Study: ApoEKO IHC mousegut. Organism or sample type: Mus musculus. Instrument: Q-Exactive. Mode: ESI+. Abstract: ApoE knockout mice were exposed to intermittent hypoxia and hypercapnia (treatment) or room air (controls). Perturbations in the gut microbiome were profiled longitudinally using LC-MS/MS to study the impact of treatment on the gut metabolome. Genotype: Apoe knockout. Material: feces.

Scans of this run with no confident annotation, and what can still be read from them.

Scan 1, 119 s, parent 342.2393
m/z 70.0655 | 18 C4H8N+; 72.0811 | 8 C4H10N+; 84.0810 | 4; 86.0966 | 100 C5H12N+; 87.0999 | 6; 110.0716 | 5 C5H8N3+; 116.0710 | 63 C5H10NO2+; 117.0742 | 3; 120.0812 | 5 C8H10N+; 129.1028 | 4 C6H13N2O+; 199.1813 | 31 C11H23N2O+ loss of C6H9NO3; 200.1846 | 4; 227.1757 | 13 C12H23N2O2+ loss of C5H9NO2; 229.0623 | 4
Best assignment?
[M+H]+ of C17H31N3O4; a weak lead is Ile-Ile-Pro, CCC(C)C(N)C(=O)NC(C(=O)N1CCCC1C(=O)O)C(C)CC or something close to it. Class: Carboxylic acids and derivatives.
Chance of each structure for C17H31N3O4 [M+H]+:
25% Ile-Ile-Pro, CCC(C)C(N)C(=O)NC(C(=O)N1CCCC1C(=O)O)C(C)CC
8% Ile-Leu-Pro, CCC(C)C(N)C(=O)NC(CC(C)C)C(=O)N1CCCC1C(=O)O
5% Leu-Ile-Pro, CCC(C)C(NC(=O)C(N)CC(C)C)C(=O)N1CCCC1C(=O)O
5% Leu-Leu-Pro, CC(C)CC(N)C(=O)NC(CC(C)C)C(=O)N1CCCC1C(=O)O
57% not listed

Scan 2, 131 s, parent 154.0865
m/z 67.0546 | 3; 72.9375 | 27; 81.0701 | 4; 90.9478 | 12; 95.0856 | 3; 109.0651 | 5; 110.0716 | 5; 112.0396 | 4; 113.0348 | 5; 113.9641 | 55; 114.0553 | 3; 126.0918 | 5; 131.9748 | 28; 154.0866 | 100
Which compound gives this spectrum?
Composition C8H12NO2+; not identified further. This ion alone may not settle the call. Some main peaks are unassigned, so the spectrum may be mixed.

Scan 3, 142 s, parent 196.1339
m/z 72.9375 | 14; 108.0811 | 8 C7H10N+ loss of C4H8O2; 109.0651 | 38 C7H9O+ loss of C4H9NO; 109.1015 | 12 C8H13+ loss of C3H5NO2; 113.9641 | 87; 115.9645 | 8; 126.9559 | 8; 131.9748 | 37; 136.1128 | 7 C9H14N+ loss of C2H4O2; 137.0967 | 55 C9H13O+ loss of C2H5NO; 154.1230 | 100 C9H16NO+ loss of C2H2O; 154.9904 | 9; 155.1263 | 10; 196.1339 | 24 C11H18NO2+ precursor
Best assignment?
Ion formula probably C11H18NO2+.

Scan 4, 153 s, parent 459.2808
m/z 70.0655 | 19 C4H8N+; 72.0811 | 36 C4H10N+; 86.0966 | 100 C5H12N+; 87.1000 | 6; 102.0916 | 8 C5H12NO+; 104.0530 | 5; 120.0812 | 8 C8H10N+; 136.0763 | 6 C8H10NO+; 159.0920 | 5 C10H11N2+; 187.1082 | 5 C8H15N2O3+; 201.1241 | 12 C9H17N2O3+; 229.1186 | 9 C10H17N2O4+; 231.1708 | 6 C11H23N2O3+; 245.1865 | 5 C12H25N2O3+
Annotation?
Ion formula probably C21H39N4O7+.

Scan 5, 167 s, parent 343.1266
m/z 70.0654 | 32 C4H8N+; 72.0811 | 29 C4H10N+; 86.0966 | 100 C5H12N+; 93.0701 | 12 C7H9+; 185.1655 | 15; 202.0849 | 28 C10H13NNaO2+ loss of C6H7NO3; 244.0970 | 25 C14H14NO3+ loss of C2H6NNaO2; 256.0970 | 14 C15H14NO3+ loss of CH6NNaO2; 257.1284 | 16 C15H17N2O2+ loss of CH3NaO3; 281.1267 | 31 C15H18N2NaO2+ loss of CH2O3; 298.1079 | 30; 325.1163 | 72 C16H18N2NaO4+ loss of H2O; 326.1193 | 16; 343.1270 | 60 C16H20N2NaO5+ precursor
Identity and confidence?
Ion formula probably C16H20N2NaO5+. This ion alone may not settle the call.

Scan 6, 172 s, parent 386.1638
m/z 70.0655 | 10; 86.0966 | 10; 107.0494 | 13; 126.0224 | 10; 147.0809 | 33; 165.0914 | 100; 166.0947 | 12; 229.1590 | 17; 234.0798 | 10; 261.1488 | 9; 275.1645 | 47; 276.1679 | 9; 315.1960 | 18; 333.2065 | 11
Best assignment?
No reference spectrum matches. Candidate ion formulas, none certain: C21H25ClN3O2+ (83% of fragment height). Fragments with one fitting formula: 107.0494 C7H7O+, 86.0966 C5H12N+, 70.0655 C4H8N+.

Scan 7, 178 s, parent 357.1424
m/z 72.0811 | 26 C4H10N+; 81.0701 | 10 C6H9+; 86.0966 | 72 C5H12N+; 95.0858 | 12 C7H11+; 107.0859 | 9 C8H11+; 146.0639 | 36; 146.1181 | 16 C7H16NO2+; 185.1658 | 28; 210.0589 | 35; 231.1385 | 9 C15H19O2+ loss of C2H3N2NaO3; 281.1267 | 35 C15H18N2NaO2+ loss of C2H4O3; 325.1163 | 100 C16H18N2NaO4+ loss of CH4O; 326.1196 | 18; 357.1433 | 39 C17H22N2NaO5+ precursor
Which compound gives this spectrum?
Ion formula probably C17H22N2NaO5+. This ion alone may not settle the call.

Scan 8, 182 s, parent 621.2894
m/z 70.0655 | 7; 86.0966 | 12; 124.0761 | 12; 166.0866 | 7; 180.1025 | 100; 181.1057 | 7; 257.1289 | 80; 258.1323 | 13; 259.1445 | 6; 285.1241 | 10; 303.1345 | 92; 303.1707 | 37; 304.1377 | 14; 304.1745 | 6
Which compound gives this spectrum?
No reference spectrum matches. Formula: undetermined. Fragments with one fitting formula: 124.0761 C7H10NO+, 86.0966 C5H12N+, 70.0655 C4H8N+.

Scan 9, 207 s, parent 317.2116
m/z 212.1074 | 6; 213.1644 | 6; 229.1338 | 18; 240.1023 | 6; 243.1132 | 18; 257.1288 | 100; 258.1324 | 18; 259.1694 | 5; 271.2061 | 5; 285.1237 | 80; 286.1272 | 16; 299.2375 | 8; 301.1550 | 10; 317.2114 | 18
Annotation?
Composition C20H29O3+; not identified further. A better scan would help confirm this. Some main peaks are unassigned, so the spectrum may be mixed.

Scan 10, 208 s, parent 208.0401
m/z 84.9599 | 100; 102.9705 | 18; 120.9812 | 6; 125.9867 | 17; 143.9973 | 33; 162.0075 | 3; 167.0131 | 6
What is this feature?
Probably not a sample metabolite as such: calcium adduct ion, CaC7H10N3O2+.

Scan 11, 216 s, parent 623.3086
m/z 126.0918 | 18 C7H12NO+; 148.0762 | 44 C9H10NO+; 164.0707 | 12 C9H10NO2+; 166.0866 | 100 C9H12NO2+; 180.1024 | 28 C10H14NO2+; 182.0818 | 30 C9H12NO3+; 273.1603 | 23 C16H21N2O2+; 289.1549 | 49 C16H21N2O3+; 291.1707 | 24 C16H23N2O3+; 299.1392 | 11 C17H19N2O3+; 301.1551 | 24 C17H21N2O3+; 303.1715 | 10 C17H23N2O3+; 468.2132 | 13 C25H30N3O6+ loss of C8H13NO2; 500.2386 | 11 C26H34N3O7+ loss of C7H9NO
What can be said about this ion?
Ion C33H43N4O8+, likely [M+H]+ of C33H42N4O8; structure open. Class: Tetrapyrroles and derivatives.

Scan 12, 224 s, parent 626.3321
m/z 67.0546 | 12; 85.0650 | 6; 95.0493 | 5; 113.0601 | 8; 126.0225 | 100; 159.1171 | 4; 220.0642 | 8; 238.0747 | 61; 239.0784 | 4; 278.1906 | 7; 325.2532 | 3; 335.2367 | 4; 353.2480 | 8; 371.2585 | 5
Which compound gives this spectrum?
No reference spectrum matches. Formula: undetermined. Fragments with one fitting formula: 113.0601 C6H9O2+, 85.0650 C5H9O+, 67.0546 C5H7+.

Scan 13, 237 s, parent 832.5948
m/z 245.1539 | 13 C16H21O2+; 271.1696 | 20 C18H23O2+; 335.2374 | 35 C24H31O+; 336.2411 | 14; 353.2479 | 100 C24H33O2+; 354.2514 | 36; 355.2642 | 34 C24H35O2+; 371.2585 | 54 C24H35O3+; 372.2620 | 16; 373.2744 | 28 C24H37O3+; 389.2692 | 74 C24H37O4+; 390.2726 | 30; 407.2800 | 19 C24H39O5+; 424.3067 | 12 C24H42NO5+
Which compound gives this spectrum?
Ion formula probably C48H82NO10+.

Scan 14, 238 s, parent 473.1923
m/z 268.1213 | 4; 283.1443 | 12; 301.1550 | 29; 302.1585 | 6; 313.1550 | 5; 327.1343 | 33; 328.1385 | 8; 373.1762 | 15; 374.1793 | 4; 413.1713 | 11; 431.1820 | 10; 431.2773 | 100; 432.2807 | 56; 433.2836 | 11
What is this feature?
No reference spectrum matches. Formula: undetermined. Mass differences fit C2H2O to 431.1820, C2H4O2 to 413.1713, C6H10O4 to 327.1343.

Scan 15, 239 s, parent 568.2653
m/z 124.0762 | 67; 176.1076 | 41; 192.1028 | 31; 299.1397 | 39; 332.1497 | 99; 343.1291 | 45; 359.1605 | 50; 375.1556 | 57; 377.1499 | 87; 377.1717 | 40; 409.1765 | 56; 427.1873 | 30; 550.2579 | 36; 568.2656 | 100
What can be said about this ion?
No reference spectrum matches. Candidate ion formulas, none certain: C30H38N3O8+ (96% of fragment height). Fragments with one fitting formula: 124.0762 C7H10NO+.
